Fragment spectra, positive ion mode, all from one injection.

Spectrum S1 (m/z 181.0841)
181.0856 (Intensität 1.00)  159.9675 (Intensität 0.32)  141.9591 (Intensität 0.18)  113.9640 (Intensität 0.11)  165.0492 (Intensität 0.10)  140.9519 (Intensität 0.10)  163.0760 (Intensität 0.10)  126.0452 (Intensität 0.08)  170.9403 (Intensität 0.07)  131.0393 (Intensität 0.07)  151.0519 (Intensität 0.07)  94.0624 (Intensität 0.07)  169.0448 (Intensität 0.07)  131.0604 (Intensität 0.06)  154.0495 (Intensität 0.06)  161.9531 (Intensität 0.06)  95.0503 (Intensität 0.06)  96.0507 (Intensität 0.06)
No annotation. Retention 0.6 min.

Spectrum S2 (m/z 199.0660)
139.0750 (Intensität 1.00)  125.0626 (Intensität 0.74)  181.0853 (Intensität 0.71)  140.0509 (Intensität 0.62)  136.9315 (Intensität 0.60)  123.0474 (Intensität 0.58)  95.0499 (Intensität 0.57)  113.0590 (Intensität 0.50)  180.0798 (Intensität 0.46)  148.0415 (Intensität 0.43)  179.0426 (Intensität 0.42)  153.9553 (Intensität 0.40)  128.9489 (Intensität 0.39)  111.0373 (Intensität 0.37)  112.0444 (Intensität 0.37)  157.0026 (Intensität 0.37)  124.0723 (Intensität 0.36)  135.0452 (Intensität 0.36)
Not annotated. Retention 0.6 min.

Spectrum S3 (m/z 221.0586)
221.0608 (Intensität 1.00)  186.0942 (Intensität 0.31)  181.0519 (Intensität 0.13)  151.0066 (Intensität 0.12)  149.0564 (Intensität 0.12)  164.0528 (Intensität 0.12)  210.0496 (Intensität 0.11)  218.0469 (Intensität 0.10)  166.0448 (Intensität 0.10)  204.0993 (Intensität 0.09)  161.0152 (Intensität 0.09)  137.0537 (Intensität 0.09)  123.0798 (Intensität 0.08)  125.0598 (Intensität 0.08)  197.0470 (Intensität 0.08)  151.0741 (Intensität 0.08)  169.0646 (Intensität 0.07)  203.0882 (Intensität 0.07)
Low-mass fragments fit 125.0598 C7H9O2+. Retention 0.9 min.

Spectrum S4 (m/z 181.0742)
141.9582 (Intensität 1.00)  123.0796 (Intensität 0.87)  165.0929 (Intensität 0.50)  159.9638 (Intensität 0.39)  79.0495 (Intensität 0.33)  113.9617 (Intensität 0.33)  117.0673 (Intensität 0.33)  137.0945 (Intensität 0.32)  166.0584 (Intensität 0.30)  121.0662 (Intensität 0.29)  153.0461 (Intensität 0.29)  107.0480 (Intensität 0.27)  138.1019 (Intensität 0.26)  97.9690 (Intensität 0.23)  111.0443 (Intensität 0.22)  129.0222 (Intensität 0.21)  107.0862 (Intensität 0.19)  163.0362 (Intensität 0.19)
Low-mass fragments fit 111.0443 C6H7O2+. Retention 1.1 min.

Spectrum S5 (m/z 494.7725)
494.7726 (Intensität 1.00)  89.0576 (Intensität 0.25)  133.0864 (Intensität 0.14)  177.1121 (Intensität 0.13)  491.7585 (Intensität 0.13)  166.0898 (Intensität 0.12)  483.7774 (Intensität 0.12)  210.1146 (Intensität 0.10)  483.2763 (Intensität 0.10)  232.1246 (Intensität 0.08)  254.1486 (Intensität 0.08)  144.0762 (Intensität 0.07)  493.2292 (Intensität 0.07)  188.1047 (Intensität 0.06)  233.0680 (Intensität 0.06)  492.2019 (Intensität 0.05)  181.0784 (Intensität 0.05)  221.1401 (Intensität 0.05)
Low-mass fragments fit 144.0762 C5H10N3O2+, 133.0864 C6H13O3+. Retention 3.2 min.

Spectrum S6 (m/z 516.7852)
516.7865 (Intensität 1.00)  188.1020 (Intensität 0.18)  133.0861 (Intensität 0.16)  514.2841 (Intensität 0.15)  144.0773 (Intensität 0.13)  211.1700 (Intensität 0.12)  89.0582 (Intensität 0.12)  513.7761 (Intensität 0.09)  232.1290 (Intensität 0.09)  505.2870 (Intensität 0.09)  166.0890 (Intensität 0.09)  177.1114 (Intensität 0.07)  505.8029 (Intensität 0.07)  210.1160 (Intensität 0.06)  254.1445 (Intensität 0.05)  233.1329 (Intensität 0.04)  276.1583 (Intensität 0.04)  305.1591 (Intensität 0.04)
Low-mass fragments fit 133.0861 C6H13O3+. Retention 3.3 min.

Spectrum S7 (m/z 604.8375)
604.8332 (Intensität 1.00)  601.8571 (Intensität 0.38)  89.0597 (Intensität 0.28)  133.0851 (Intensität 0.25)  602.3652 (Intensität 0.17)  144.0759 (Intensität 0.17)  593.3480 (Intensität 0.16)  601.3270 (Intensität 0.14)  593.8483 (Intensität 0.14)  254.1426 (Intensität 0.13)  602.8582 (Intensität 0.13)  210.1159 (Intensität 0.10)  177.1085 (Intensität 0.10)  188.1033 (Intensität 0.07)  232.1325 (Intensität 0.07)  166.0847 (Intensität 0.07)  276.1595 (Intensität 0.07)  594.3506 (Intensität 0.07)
Low-mass fragments fit 144.0759 C5H10N3O2+, 89.0597 C4H9O2+. Retention 3.4 min.

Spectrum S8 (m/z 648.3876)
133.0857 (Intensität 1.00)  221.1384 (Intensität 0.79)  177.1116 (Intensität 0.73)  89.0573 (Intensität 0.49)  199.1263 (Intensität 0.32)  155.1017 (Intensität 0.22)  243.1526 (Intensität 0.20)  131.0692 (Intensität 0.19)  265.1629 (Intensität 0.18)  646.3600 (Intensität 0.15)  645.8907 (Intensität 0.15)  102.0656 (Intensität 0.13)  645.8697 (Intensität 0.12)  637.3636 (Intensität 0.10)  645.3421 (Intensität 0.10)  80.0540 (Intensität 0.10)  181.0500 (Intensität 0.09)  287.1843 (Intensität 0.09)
Low-mass fragments fit 133.0857 C6H13O3+, 102.0656 C3H8N3O+. Retention 3.5 min.

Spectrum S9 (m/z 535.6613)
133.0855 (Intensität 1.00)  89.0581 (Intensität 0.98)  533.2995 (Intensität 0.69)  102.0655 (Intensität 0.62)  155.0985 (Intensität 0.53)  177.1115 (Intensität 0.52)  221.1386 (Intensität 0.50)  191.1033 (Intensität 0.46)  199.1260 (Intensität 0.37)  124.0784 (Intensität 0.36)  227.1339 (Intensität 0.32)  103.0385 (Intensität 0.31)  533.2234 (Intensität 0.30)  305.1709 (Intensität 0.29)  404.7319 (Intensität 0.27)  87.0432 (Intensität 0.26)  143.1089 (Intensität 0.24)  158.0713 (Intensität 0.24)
Low-mass fragments fit 133.0855 C6H13O3+, 103.0385 C4H7O3+, 102.0655 C3H8N3O+, 87.0432 C4H7O2+. Retention 3.7 min.

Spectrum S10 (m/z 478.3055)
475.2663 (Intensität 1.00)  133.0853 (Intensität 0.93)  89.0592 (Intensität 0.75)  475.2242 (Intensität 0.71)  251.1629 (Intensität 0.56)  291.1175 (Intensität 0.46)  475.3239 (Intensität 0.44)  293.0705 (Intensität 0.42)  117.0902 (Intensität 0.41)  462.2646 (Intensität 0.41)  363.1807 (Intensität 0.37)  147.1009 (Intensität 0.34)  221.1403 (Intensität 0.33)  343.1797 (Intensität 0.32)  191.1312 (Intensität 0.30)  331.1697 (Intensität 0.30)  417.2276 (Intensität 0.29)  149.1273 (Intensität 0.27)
Low-mass fragments fit 89.0592 C4H9O2+. Retention 3.7 min.

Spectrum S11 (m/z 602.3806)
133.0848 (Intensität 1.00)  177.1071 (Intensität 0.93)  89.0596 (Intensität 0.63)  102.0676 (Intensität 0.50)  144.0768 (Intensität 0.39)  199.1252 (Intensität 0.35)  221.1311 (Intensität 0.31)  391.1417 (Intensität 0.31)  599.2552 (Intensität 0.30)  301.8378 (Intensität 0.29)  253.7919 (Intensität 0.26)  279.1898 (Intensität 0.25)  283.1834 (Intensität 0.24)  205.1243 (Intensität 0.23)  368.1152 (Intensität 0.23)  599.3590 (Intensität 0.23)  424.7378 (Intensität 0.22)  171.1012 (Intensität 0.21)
Low-mass fragments fit 171.1012 C9H15O3+, 89.0596 C4H9O2+. Retention 4.2 min.

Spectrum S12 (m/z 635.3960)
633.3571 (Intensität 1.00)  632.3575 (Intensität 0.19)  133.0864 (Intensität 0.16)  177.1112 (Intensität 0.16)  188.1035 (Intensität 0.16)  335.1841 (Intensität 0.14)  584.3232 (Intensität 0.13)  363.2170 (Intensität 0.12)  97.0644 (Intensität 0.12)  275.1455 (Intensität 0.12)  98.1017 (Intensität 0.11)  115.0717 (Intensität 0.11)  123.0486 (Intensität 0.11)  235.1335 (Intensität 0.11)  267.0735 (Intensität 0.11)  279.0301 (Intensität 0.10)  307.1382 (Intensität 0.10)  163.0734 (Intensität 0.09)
Low-mass fragments fit 133.0864 C6H13O3+. Retention 4.2 min.

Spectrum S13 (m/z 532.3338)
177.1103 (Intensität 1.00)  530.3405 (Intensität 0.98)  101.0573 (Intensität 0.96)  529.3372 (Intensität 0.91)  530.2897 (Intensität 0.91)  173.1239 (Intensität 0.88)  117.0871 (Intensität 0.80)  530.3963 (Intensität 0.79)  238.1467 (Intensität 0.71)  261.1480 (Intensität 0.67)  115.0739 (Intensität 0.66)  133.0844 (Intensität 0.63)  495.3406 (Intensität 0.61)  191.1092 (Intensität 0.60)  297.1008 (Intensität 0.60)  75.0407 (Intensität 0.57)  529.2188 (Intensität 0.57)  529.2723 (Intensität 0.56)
Ion formula probably C23H50NO12+. The call may need more than this one scan. Much of the strong signal is not assigned to this ion. Retention 4.2 min.

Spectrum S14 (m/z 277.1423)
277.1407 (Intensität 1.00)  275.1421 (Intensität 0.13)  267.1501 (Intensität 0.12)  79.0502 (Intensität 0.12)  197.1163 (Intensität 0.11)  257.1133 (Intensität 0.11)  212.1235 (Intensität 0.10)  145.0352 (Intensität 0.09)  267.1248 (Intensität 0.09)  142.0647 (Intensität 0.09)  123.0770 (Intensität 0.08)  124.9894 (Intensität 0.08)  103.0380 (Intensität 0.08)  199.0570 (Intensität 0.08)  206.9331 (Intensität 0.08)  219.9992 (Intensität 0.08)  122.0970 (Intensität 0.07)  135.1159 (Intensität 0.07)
Ion formula probably C14H22NaO4+. This ion alone may not settle the call. Retention 4.3 min.

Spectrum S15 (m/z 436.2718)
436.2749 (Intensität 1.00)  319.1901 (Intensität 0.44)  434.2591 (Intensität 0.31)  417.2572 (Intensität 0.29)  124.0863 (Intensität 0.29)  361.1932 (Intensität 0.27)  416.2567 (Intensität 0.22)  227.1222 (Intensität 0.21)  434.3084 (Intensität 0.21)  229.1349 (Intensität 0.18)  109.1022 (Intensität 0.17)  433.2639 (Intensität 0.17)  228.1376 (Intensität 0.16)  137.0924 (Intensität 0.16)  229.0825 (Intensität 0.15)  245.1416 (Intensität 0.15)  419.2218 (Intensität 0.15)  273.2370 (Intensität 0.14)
Low-mass fragments fit 124.0863 C6H10N3+. Retention 4.4 min.

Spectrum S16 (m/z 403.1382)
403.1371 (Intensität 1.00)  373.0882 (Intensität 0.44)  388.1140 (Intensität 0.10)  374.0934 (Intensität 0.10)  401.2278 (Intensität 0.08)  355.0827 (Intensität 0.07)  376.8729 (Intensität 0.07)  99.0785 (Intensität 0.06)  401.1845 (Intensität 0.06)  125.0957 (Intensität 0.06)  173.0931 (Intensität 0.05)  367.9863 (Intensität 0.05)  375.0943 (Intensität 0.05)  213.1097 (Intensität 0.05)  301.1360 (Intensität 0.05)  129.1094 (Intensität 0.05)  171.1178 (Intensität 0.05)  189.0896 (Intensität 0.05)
Ion formula probably C20H20N4NaO4+. Retention 4.5 min.

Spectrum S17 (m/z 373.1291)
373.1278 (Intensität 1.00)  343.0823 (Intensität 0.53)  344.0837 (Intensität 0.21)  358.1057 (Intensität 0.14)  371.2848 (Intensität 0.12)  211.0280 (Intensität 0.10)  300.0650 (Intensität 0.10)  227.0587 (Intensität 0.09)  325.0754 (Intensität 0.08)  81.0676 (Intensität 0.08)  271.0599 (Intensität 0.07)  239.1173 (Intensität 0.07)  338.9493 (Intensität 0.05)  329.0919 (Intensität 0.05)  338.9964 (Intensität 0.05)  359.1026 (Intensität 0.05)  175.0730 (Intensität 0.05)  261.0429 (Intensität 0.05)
Ion formula C20H21O7+; adduct and structure open. Retention 4.8 min.

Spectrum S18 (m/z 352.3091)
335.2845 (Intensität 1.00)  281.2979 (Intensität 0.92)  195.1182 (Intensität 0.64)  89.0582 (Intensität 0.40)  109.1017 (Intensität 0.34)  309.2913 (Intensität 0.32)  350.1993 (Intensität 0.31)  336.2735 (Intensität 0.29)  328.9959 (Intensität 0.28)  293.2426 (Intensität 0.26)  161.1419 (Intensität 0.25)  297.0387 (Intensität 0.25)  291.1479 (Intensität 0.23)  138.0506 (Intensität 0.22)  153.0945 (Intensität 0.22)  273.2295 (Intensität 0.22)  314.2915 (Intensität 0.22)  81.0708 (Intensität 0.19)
Low-mass fragments fit 109.1017 C8H13+. Retention 5.7 min.

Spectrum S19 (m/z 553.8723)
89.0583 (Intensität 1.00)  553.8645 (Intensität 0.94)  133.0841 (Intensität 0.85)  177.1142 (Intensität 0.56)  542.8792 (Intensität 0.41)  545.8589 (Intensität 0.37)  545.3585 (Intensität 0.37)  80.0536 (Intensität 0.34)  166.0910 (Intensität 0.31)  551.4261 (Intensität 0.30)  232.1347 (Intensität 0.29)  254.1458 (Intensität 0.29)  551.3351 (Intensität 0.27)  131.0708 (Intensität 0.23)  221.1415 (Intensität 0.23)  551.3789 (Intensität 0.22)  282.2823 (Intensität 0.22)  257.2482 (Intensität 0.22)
Low-mass fragments fit 131.0708 C6H11O3+. Retention 6.0 min.

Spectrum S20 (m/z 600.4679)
600.4681 (Intensität 1.00)  583.4417 (Intensität 0.38)[C30H63O10+]  89.0584 (Intensität 0.32)  133.0853 (Intensität 0.32)[C6H13O3+]  177.1126 (Intensität 0.17)  539.4159 (Intensität 0.17)[C28H59O9+]  597.4550 (Intensität 0.14)  584.4446 (Intensität 0.13)  415.2536 (Intensität 0.12)[C18H39O10+]  598.4628 (Intensität 0.08)  257.2493 (Intensität 0.07)  85.0991 (Intensität 0.06)  540.4182 (Intensität 0.06)  221.1380 (Intensität 0.05)[C10H21O5+]  99.1154 (Intensität 0.05)  265.1654 (Intensität 0.04)  90.0618 (Intensität 0.04)  585.4500 (Intensität 0.04)
Tentatively Polidocanol, CCCCCCCCCCCCOCCOCCOCCOCCOCCOCCOCCOCCOCCO or a related isomer (C30H62O10, [M+NH4]+). This scan alone may not settle the call. Estimated probability 0.54. Retention 6.4 min.
Structure candidates for C30H62O10 [M+NH4]+, most likely first: Polidocanol, CCCCCCCCCCCCOCCOCCOCCOCCOCCOCCOCCOCCOCCO 0.54; something else 0.46

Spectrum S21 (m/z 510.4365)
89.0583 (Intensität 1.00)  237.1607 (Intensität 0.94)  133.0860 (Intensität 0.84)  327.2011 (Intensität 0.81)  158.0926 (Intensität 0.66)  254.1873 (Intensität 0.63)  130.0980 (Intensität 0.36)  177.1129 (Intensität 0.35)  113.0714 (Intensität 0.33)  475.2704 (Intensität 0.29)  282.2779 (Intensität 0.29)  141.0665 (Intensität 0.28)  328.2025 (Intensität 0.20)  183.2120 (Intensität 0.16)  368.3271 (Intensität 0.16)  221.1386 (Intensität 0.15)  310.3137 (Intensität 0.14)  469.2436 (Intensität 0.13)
Low-mass fragments fit 133.0860 C6H13O3+, 113.0714 C5H9N2O+. Retention 6.7 min.

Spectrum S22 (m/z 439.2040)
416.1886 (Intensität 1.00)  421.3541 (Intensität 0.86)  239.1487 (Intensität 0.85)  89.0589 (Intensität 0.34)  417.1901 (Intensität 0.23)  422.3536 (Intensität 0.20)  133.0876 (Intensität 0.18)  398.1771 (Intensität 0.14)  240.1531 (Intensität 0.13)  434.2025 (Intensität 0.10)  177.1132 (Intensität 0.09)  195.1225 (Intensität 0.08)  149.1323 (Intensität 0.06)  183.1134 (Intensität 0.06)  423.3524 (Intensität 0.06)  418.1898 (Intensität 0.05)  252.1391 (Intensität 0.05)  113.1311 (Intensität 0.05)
Low-mass fragments fit 149.1323 C11H17+, 89.0589 C4H9O2+. Retention 6.8 min.

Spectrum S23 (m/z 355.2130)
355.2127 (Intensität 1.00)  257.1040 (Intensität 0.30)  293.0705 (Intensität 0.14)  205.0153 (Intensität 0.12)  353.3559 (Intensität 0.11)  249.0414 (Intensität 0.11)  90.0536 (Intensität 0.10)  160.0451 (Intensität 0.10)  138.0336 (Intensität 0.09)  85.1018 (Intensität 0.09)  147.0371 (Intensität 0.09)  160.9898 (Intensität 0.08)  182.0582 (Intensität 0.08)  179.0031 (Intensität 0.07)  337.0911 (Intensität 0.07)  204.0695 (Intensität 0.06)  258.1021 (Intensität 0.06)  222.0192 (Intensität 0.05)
Unassigned. Retention 7.1 min.

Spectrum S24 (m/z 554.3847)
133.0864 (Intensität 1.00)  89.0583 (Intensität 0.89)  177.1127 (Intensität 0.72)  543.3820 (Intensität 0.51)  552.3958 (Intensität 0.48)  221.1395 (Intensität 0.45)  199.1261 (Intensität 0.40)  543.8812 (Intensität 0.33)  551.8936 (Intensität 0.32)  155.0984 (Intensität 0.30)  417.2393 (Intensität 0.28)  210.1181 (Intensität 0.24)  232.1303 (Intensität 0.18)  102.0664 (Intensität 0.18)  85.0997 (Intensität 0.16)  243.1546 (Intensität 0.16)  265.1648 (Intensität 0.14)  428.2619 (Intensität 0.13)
Low-mass fragments fit 133.0864 C6H13O3+. Retention 8.0 min.

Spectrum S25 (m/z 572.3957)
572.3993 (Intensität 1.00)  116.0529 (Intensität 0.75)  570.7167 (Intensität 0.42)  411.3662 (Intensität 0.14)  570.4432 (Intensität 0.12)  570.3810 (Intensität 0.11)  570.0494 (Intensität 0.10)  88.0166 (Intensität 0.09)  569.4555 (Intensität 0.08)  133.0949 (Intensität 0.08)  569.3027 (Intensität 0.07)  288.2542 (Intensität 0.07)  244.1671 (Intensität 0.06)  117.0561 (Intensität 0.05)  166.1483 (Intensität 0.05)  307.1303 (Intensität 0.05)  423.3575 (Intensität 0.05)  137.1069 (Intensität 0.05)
Low-mass fragments fit 137.1069 C8H13N2+. Retention 8.7 min.

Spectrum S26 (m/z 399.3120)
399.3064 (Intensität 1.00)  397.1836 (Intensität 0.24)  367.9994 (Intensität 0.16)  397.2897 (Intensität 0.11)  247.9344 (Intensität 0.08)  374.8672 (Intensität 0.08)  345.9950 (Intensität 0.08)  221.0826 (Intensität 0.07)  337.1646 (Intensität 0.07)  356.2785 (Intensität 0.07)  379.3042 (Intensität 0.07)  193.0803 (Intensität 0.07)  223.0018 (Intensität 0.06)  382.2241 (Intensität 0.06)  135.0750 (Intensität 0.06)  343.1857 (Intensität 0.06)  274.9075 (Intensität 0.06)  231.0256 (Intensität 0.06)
Mass differences fit HF to 379.3042. Retention 9.9 min.
